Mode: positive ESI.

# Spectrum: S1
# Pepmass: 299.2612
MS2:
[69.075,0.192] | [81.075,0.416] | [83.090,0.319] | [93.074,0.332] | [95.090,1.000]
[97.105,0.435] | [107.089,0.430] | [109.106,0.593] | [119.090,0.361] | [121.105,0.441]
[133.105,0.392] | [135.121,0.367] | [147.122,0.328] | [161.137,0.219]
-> Ion formula C18H35O3+; adduct and structure open. This scan alone may not settle the call. Much of the strong signal is not assigned to this ion. Observed at 406 s.

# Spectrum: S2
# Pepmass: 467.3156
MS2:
[149.099,0.017] | [151.080,0.038] | [317.249,0.147] | [318.258,0.022] | [339.221,0.016]
[357.239,0.025] (C21H34NaO3+) | [429.295,0.013] | [465.299,0.035] | [467.316,1.000] (C28H44NaO4+ (precursor))
-> Tentative composition C28H44NaO4+. This scan alone may not settle the call. Observed at 434 s.

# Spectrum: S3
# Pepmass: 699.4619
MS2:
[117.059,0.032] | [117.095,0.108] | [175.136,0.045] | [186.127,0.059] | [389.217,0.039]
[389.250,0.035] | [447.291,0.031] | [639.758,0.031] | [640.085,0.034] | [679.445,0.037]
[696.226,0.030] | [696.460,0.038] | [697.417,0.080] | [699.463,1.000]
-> Formula: undetermined. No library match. Observed at 519 s.

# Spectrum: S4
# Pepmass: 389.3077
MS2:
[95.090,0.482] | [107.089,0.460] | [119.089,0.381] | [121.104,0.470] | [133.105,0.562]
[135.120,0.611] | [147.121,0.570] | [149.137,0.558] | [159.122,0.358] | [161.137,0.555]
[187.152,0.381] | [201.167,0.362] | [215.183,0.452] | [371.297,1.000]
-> Ion formula C25H41O3+; adduct and structure open. This scan alone may not settle the call. Much of the strong signal is not assigned to this ion. Observed at 422 s.

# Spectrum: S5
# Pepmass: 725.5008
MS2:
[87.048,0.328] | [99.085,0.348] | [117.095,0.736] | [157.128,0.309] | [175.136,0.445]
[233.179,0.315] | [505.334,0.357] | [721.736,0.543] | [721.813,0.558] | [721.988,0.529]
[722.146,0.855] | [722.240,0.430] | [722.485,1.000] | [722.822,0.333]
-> Formula: undetermined. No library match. Observed at 591 s.

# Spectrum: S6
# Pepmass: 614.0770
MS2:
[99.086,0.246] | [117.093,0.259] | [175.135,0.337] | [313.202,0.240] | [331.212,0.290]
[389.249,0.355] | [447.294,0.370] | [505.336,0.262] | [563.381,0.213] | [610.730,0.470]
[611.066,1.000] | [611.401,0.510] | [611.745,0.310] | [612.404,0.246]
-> Formula: undetermined. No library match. Observed at 524 s.

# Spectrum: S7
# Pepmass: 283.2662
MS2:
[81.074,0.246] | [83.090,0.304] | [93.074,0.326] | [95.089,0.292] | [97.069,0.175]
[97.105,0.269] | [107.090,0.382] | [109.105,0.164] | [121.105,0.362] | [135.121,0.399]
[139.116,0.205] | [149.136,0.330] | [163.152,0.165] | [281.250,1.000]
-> Tentative composition C18H35O2+. Much of the strong signal is not assigned to this ion. Observed at 435 s.

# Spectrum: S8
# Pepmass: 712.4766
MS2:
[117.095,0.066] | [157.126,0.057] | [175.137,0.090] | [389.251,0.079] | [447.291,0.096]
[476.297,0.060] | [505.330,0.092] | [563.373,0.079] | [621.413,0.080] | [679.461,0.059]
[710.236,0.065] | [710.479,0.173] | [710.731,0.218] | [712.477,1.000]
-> Losses from the precursor: C3H9NO2 to 621.413. Formula: undetermined. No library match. Observed at 595 s.

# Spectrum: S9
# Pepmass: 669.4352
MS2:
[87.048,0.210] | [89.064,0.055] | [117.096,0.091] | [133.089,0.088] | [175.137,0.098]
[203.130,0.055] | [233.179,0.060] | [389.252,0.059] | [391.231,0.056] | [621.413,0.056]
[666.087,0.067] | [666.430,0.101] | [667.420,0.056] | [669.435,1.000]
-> Formula: undetermined. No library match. Observed at 556 s.

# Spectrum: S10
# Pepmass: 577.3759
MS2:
[97.070,0.136] | [109.068,0.145] | [141.022,0.489] | [147.121,0.080] | [159.032,0.079]
[213.169,0.087] | [253.201,0.092] | [257.193,0.360] (C18H25O+) | [271.208,0.110] (C19H27O+) | [365.321,0.164] (C27H41+)
[383.333,1.000] (C27H43O+) | [384.337,0.375] | [401.346,0.250] (C27H45O2+) | [402.350,0.115]
-> C33H53O8+; most likely C33H52O8 as [M+H]+. No structure assigned. Likely class: Steroids and steroid derivatives. Observed at 391 s.

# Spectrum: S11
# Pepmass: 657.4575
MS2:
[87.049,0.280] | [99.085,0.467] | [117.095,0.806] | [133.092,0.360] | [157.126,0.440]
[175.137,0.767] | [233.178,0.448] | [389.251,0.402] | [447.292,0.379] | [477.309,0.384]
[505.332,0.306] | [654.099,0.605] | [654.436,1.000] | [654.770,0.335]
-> Tentative composition C34H66NaO10+. This spectrum alone may not be enough to confirm it. Much of the strong signal is not assigned to this ion. Observed at 572 s.

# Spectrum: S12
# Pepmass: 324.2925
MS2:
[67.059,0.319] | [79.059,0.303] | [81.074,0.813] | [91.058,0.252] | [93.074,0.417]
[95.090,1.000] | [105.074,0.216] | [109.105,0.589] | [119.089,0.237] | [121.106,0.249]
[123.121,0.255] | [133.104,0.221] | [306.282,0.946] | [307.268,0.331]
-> Tentative composition C20H38NO2+. This scan alone may not settle the call. Much of the strong signal is not assigned to this ion. Observed at 435 s.

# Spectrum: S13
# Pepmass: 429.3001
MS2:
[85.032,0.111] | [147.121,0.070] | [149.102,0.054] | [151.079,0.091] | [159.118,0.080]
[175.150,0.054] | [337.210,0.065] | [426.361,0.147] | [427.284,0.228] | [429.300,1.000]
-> Tentative composition C25H42NaO4+. This scan alone may not settle the call. Observed at 423 s.

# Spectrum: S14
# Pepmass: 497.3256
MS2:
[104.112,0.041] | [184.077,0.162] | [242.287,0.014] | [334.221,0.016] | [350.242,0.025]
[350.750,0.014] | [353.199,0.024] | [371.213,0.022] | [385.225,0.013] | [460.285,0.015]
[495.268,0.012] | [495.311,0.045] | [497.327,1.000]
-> Formula candidates: C26H45N2O7+, score 0.12. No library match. Observed at 414 s.

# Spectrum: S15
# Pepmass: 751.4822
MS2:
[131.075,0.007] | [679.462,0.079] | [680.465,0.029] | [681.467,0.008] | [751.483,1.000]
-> Tentative composition C36H72NaO14+. Another ion of the same compound would help confirm this. Observed at 379 s.

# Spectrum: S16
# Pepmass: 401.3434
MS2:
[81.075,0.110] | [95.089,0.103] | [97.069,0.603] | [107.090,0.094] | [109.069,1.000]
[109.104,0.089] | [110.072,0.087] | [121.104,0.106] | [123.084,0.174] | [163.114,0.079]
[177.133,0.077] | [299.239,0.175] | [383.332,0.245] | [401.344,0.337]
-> C27H45O2+; most likely C27H44O2 as [M+H]+. No structure assigned. Much of the strong signal is not assigned to this ion. Observed at 491 s.

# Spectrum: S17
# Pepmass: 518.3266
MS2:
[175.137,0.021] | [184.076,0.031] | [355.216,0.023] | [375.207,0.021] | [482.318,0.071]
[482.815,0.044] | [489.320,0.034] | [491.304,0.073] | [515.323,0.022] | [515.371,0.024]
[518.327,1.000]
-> Tentative composition C26H49NO7P+. This scan alone may not settle the call. Observed at 424 s.

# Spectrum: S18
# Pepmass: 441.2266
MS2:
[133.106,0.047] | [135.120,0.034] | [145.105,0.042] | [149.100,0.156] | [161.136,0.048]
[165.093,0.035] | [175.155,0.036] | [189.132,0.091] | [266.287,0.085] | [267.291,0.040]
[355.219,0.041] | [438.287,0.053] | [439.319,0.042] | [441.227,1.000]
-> Ion formula C24H34NaO6+; adduct and structure open. This scan alone may not settle the call. Observed at 416 s.

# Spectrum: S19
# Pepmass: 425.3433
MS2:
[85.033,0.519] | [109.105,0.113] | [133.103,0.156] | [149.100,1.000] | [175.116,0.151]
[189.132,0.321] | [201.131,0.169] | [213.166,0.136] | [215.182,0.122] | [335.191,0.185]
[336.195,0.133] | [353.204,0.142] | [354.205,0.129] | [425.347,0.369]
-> Tentative composition C29H45O2+. Much of the strong signal is not assigned to this ion. Observed at 401 s.

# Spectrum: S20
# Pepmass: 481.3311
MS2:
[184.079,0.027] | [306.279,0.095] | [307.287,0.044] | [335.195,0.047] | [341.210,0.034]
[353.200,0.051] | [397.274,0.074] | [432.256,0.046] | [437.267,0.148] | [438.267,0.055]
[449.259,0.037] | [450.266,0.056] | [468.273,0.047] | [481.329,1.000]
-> Formula candidates: C26H45N2O6+, score 0.27. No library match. Observed at 373 s.

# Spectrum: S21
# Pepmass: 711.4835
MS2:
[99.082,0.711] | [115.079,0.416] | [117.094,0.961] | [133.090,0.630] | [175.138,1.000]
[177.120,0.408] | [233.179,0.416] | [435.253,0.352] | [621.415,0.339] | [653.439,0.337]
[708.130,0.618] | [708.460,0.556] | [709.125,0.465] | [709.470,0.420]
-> Formula: undetermined. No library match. Observed at 552 s.

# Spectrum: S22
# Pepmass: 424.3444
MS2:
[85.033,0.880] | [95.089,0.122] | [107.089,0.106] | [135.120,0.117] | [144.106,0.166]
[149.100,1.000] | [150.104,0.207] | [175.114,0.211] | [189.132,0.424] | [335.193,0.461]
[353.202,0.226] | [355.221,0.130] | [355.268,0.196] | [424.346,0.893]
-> Tentative composition C25H46NO4+. This scan alone may not settle the call. Much of the strong signal is not assigned to this ion. Observed at 403 s.

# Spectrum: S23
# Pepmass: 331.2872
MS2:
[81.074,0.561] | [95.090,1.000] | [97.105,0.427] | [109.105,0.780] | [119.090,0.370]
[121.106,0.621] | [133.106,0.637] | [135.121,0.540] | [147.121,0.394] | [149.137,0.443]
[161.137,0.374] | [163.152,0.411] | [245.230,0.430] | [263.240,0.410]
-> C19H39O4+; most likely C19H38O4 as [M+H]+. No structure assigned. Much of the strong signal is not assigned to this ion. Observed at 381 s.

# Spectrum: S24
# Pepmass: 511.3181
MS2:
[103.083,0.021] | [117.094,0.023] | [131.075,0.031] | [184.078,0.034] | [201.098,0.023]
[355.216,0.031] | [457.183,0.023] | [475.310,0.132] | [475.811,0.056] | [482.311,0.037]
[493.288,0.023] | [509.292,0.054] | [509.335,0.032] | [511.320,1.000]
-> Ion formula C26H49NaO6P+; adduct and structure open. Another ion of the same compound would help confirm this. Observed at 410 s.

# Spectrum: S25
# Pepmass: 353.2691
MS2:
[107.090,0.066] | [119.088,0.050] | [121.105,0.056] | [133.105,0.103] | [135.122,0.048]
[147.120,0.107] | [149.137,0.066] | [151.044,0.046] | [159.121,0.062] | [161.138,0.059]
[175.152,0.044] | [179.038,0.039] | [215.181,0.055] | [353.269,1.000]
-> Ion formula C19H38NaO4+; adduct and structure open. Another ion of the same compound would help confirm this. Observed at 381 s.

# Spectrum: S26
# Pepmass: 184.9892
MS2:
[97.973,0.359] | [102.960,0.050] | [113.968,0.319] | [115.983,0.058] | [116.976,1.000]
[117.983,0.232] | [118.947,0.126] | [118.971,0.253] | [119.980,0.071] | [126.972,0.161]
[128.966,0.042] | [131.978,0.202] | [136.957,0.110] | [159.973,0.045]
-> Reads as inorganic or metal-containing ion. Observed at 744 s.

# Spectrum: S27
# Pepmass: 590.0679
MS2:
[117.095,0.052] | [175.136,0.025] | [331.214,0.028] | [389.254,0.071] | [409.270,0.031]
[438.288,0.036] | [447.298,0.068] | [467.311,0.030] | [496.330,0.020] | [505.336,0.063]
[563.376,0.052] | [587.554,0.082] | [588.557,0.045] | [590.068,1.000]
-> Reads as inorganic or metal-containing ion. This scan alone may not settle the call. Observed at 602 s.

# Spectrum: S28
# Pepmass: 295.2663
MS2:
[81.075,0.036] | [93.071,0.032] (C7H9+) | [95.092,0.031] | [97.032,0.046] | [121.104,0.032]
[123.121,0.033] | [211.170,0.034] (C13H23O2+) | [225.147,0.033] | [225.187,0.113] (C14H25O2+) | [239.203,0.034] (C15H27O2+)
[295.265,1.000] (C19H35O2+ (precursor))
-> Tentative composition C19H35O2+. Observed at 444 s.

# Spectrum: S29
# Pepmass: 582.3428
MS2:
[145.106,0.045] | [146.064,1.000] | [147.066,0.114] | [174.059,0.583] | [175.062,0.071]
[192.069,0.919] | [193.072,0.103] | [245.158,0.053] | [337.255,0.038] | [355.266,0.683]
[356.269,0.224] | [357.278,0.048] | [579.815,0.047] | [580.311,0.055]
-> Ion formula C34H48NO7+; adduct and structure open. This scan alone may not settle the call. Much of the strong signal is not assigned to this ion. Observed at 375 s.

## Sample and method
Organism: Mus musculus
Mass spectrometer: impact
Method: LC-MS C18 positive ESI, maXis Impact
Latitude and longitude as deposited: 32.84 N, 117.26 W
Infection phase: post
Treatment: Trypanosoma cruzi infection (CL+Luc)
Extract: 50% methanol
Health: Chagas disease (infected)
Time: day 21 post-infection
Material: feces
Keywords: Chagas, fecal, Trypanosoma cruzi
Repository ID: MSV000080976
